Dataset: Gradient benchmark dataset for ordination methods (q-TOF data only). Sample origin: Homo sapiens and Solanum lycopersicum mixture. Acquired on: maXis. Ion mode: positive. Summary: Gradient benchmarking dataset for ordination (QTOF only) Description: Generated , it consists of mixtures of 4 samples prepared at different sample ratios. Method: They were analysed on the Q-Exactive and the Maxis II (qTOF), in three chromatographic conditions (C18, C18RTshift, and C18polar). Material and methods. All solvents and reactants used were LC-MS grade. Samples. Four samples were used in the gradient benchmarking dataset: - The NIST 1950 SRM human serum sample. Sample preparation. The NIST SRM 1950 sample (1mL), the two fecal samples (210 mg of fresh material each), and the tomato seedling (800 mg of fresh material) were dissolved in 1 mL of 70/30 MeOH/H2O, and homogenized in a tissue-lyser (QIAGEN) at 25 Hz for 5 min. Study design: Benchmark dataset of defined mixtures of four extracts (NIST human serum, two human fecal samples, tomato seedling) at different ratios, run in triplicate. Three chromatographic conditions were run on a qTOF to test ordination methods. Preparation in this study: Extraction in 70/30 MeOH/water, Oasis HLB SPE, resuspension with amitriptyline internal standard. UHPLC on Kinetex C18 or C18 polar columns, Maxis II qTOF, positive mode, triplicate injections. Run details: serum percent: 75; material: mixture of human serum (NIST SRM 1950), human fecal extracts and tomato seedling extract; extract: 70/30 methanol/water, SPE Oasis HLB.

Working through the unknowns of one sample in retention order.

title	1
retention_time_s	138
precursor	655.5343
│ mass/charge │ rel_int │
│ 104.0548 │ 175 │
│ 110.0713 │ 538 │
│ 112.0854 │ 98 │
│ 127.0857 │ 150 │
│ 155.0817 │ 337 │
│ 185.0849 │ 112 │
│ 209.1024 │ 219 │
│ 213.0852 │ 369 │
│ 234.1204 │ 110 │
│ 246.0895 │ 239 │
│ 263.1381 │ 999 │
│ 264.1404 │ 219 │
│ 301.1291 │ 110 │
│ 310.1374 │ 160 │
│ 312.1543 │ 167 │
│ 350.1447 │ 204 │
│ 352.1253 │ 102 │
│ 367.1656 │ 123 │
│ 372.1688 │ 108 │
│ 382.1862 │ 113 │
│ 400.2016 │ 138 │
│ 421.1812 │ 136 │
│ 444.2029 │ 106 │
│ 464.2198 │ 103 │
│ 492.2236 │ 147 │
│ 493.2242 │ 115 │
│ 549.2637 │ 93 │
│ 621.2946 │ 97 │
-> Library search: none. Formula: undetermined. By mass alone: 155.0817 C7H11N2O2+, 110.0713 C5H8N3+. Often a marker: 110.0713 (histidine immonium); isomers are possible.

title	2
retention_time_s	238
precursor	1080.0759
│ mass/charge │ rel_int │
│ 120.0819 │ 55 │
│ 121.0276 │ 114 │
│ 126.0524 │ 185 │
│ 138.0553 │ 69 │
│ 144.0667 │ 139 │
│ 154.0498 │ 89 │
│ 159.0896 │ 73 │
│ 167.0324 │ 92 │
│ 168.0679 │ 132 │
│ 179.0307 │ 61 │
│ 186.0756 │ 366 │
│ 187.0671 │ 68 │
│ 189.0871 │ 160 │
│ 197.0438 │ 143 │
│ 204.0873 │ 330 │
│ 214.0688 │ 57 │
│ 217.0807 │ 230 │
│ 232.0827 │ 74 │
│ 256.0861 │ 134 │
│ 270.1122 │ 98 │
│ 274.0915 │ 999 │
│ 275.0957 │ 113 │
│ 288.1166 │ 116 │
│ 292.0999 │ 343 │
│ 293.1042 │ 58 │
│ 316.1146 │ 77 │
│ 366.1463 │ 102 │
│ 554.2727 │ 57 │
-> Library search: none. Formula: undetermined. By mass alone: 154.0498 C7H8NO3+, 138.0553 C7H8NO2+.

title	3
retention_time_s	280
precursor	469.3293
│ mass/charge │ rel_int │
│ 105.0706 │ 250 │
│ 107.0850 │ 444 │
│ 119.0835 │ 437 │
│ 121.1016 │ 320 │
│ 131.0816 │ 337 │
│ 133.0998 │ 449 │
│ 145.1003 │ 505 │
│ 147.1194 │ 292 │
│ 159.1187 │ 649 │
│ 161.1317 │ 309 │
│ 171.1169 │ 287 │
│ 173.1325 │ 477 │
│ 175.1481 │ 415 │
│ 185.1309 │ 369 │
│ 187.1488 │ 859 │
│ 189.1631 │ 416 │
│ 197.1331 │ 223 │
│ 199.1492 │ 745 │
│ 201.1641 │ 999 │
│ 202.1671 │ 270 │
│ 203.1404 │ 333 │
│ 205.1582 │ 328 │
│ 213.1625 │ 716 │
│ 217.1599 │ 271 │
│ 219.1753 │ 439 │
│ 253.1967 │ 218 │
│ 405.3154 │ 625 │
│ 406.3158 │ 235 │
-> Ion formula C30H45O4+; adduct and structure open.

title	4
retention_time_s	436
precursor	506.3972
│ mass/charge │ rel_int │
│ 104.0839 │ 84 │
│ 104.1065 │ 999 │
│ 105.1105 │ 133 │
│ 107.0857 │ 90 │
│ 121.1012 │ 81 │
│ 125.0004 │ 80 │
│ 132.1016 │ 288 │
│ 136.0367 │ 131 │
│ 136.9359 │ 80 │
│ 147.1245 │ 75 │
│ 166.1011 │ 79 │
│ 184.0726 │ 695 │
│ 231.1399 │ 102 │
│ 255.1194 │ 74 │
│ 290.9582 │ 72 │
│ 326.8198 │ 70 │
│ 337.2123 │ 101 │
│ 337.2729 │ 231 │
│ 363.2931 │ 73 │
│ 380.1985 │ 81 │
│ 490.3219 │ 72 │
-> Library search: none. Formula: undetermined. By mass alone: 132.1016 C6H14NO2+, 121.1012 C9H13+, 107.0857 C8H11+, 104.1065 C5H14NO+. Often a marker: 104.1065 (choline); isomers are possible.
